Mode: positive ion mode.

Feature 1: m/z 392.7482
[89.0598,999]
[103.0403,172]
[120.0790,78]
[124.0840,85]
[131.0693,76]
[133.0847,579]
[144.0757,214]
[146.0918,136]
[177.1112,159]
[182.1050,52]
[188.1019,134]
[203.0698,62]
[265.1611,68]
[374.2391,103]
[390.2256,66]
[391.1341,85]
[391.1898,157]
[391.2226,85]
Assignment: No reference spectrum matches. No formula scored well. Small ions: 146.0918 C5H12N3O2+, 144.0757 C5H10N3O2+, 89.0598 C4H9O2+. Commonly read as 89.0598 (polyethylene glycol unit), though other structures fit. RT 140 s.

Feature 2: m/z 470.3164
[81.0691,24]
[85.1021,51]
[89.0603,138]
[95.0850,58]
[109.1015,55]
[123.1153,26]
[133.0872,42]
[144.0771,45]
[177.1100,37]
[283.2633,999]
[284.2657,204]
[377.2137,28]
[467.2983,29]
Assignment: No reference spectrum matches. No formula scored well. Small ions: 109.1015 C8H13+, 95.0850 C7H11+. RT 314 s.

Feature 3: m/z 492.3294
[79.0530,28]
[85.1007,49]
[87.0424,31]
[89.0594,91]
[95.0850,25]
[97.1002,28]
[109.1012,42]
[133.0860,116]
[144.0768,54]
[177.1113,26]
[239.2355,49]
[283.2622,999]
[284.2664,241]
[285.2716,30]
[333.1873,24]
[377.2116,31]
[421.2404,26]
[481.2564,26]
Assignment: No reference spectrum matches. No formula scored well. Small ions: 133.0860 C6H13O3+, 89.0594 C4H9O2+. RT 313 s.

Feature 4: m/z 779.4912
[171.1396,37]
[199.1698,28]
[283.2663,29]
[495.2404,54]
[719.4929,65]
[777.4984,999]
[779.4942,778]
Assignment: Tentative composition C38H76KO13+. This ion alone may not settle the call. RT 324 s.

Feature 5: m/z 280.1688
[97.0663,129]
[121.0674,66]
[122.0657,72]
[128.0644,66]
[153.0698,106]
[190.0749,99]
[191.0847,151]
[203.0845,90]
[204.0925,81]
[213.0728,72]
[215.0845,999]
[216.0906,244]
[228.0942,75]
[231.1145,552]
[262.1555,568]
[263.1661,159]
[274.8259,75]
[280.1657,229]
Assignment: Ion formula C19H22NO+; adduct and structure open. Much of the strong signal is not assigned to this ion. RT 146 s.

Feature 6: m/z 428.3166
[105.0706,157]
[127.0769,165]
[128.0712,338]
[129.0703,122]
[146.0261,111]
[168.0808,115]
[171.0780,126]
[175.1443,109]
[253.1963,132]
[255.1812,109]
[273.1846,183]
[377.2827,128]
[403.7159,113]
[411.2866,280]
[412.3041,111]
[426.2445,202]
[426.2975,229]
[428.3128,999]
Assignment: Tentative composition C27H42NO3+. This scan alone may not settle the call. RT 178 s.

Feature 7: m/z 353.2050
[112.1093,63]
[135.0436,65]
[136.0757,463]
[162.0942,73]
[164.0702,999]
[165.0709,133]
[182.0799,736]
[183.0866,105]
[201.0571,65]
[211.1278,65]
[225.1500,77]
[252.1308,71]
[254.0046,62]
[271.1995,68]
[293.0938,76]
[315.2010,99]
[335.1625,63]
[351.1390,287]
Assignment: Tentative composition C18H29N2O5+. This scan alone may not settle the call. RT 153 s.
Peak assignments: m/z 211.1278 C7H19N2O5+ (C11H10 lost) | m/z 182.0799 C9H12NO3+ (C9H17NO2 lost) | m/z 164.0702 C9H10NO2+ (C9H19NO3 lost) | m/z 136.0757 C8H10NO+ | m/z 135.0436 C8H7O2+

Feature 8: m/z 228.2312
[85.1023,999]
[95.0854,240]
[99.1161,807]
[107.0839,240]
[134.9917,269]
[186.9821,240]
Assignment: Tentative composition C14H30NO+. RT 312 s.

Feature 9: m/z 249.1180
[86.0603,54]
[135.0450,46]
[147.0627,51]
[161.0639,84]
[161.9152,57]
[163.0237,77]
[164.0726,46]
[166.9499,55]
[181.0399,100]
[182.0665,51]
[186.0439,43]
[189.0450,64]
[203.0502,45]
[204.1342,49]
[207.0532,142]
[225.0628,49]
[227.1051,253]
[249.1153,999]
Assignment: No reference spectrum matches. No formula scored well. Small ions: 86.0603 C4H8NO+. RT 38 s.

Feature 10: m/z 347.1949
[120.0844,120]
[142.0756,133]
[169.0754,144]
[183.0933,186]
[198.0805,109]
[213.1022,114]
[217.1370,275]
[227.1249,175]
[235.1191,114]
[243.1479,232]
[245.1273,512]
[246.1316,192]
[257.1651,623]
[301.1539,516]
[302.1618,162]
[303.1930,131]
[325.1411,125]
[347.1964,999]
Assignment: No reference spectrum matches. No formula scored well. RT 165 s.

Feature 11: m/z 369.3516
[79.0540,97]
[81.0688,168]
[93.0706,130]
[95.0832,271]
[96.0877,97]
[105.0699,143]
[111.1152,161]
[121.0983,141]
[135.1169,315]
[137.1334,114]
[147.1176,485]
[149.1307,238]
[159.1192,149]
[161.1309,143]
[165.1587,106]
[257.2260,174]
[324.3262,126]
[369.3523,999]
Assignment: Ion formula C27H45+; adduct and structure open. RT 315 s.

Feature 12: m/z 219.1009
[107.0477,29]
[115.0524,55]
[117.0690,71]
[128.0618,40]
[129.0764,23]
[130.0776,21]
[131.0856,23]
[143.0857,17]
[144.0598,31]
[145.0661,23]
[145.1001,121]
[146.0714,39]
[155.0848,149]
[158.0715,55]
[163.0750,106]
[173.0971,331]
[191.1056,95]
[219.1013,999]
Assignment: Ion C13H15O3+, likely [M+H]+ of C13H14O3; structure open. RT 162 s.
Chance of each structure for C13H14O3 [M+H]+: 2-(2-methyl-3-oxo-1,2-dihydroinden-5-yl)propanoic acid, CC1Cc2ccc(C(C)C(=O)O)cc2C1=O 0.12 | none of these 0.88
Peak assignments: m/z 219.1013 precursor | m/z 191.1056 C12H15O2+ (CO lost) | m/z 163.0750 C10H11O2+ (C3H4O lost) | m/z 158.0715 C11H10O+• | m/z 155.0848 C12H11+ (CH2O2 + H2O lost) | m/z 146.0714 C10H10O+• | m/z 145.1001 C11H13+ (C2H2O3 lost) | m/z 143.0857 C11H11+ (C2H4O3 lost) | m/z 131.0856 C10H11+ (C3H4O3 lost) | m/z 128.0618 C10H8+• | m/z 117.0690 C9H9+ (C4H6O3 lost)

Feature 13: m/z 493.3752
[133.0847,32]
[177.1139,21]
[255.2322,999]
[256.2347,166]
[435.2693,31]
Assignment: Tentatively CCCCCCCCCCCCCC(=O)OCCOCCOCCOCCOCCOCCO or a related isomer (C26H52O8, [M+H]+). Likely class: Fatty Acyls. RT 303 s.
Chance of each structure for C26H52O8 [M+H]+: CCCCCCCCCCCCCC(=O)OCCOCCOCCOCCOCCOCCO 0.68 | none of these 0.32
Peak assignments: m/z 255.2322 C16H31O2+

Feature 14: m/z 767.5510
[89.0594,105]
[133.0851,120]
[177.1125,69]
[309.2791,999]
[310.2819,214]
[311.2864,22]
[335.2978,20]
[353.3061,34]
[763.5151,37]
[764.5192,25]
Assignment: Tentative composition C40H79O13+. RT 331 s.
Chance of each structure for C40H78O13 [M+H]+: CCCCCCCCC=CCCCCCCCC(=O)OCCOCCOCCOCCOCCOCCOCCOCCOCCOCCOCCO (in silico) 0.14 | none of these 0.86
Peak assignments: m/z 309.2791 C20H37O2+ | m/z 177.1125 C8H17O4+ | m/z 133.0851 C6H13O3+ | m/z 89.0594 C4H9O2+

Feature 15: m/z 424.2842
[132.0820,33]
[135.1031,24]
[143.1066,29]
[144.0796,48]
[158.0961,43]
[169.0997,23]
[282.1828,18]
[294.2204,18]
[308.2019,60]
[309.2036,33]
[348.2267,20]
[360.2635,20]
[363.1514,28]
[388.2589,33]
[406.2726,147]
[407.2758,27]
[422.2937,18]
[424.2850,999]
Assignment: Tentative composition C27H38NO3+. This scan alone may not settle the call. RT 175 s.

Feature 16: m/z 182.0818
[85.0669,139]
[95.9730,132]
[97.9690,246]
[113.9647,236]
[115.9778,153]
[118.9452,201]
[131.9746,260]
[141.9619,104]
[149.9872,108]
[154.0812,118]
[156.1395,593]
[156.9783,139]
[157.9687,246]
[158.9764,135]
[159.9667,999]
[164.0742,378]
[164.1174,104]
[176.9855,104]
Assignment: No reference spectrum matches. No formula scored well. RT 116 s.

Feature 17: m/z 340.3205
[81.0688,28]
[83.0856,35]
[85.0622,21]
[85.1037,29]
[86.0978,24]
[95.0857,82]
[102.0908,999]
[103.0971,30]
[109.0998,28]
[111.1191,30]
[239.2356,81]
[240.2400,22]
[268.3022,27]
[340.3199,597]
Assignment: Tentative composition C21H42NO2+. The call may need more than this one scan. RT 390 s.
Peak assignments: m/z 340.3199 precursor | m/z 239.2356 C16H31O+ (C5H11NO lost) | m/z 102.0908 C5H12NO+ | m/z 95.0857 C7H11+

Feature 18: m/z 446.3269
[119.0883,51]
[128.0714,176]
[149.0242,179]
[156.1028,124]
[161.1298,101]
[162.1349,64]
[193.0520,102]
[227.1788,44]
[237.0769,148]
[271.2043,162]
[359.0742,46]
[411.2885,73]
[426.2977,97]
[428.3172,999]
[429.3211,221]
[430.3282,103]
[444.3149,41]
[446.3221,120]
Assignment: Ion formula C27H44NO4+; adduct and structure open. RT 179 s.

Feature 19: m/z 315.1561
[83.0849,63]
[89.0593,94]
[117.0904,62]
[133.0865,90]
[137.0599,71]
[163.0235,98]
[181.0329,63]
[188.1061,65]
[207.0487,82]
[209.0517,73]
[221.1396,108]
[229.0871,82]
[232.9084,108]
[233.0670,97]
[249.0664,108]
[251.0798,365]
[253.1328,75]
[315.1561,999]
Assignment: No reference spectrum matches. No formula scored well. Small ions: 137.0599 C8H9O2+, 89.0593 C4H9O2+, 83.0849 C6H11+. Commonly read as 89.0593 (polyethylene glycol unit), though other structures fit. RT 84 s.

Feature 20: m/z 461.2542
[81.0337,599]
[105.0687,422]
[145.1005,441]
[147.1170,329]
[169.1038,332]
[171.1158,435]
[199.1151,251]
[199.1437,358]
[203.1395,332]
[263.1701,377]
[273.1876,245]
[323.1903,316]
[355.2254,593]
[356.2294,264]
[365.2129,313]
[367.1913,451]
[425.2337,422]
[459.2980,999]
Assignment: Tentative composition C26H37O7+. This scan alone may not settle the call. RT 184 s.

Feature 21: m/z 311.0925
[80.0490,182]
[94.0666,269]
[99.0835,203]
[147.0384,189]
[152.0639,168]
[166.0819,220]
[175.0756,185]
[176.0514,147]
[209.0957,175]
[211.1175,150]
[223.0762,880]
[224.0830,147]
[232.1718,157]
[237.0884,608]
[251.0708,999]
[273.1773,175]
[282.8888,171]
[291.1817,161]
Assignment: Ion formula C18H15O5+; adduct and structure open. This scan alone may not settle the call. Much of the strong signal is not assigned to this ion. RT 157 s.

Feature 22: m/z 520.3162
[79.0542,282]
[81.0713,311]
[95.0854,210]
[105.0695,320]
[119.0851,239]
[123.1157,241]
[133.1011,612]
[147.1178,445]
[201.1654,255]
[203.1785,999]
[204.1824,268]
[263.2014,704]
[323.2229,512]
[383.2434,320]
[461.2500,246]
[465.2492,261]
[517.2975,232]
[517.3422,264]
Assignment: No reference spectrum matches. No formula scored well. Small ions: 133.1011 C10H13+, 119.0851 C9H11+, 105.0695 C8H9+, 95.0854 C7H11+, 79.0542 C6H7+. RT 232 s.

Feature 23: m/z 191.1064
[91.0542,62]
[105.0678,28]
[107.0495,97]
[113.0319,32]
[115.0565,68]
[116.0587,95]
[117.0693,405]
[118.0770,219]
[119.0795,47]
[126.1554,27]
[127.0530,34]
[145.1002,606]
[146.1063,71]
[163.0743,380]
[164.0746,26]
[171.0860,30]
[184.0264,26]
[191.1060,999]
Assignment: Ion C12H15O2+, likely [M+H]+ of C12H14O2; structure open. RT 162 s.
Peak assignments: m/z 191.1060 precursor | m/z 163.0743 C10H11O2+ (C2H4 lost) | m/z 145.1002 C11H13+ (CH2O2 lost) | m/z 127.0530 C10H7+ (C2H8O2 lost) | m/z 118.0770 C9H10+• | m/z 117.0693 C9H9+ (C3H6O2 lost) | m/z 107.0495 C7H7O+ (C5H8O lost) | m/z 91.0542 C7H7+ (C5H8O2 lost)

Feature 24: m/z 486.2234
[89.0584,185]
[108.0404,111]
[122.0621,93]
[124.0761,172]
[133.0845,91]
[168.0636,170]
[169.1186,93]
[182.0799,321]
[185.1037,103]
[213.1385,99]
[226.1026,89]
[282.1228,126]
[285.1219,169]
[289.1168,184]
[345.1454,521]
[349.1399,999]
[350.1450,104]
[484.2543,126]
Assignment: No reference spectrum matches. No formula scored well. Small ions: 124.0761 C7H10NO+. RT 153 s.

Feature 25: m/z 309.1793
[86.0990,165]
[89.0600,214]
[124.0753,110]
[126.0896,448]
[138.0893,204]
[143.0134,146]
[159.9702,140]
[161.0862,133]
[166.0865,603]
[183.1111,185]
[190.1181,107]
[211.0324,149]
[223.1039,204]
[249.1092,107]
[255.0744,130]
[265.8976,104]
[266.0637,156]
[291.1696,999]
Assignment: Tentative composition C16H25N2O4+. This scan alone may not settle the call. RT 134 s.

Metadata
Sample origin: Homo sapiens
Mass spectrometer: maXis
Preparation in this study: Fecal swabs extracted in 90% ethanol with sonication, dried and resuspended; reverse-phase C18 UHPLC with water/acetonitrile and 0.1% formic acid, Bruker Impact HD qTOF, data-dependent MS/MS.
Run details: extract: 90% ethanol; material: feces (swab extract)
Study: AMG 500 09202016
Tags: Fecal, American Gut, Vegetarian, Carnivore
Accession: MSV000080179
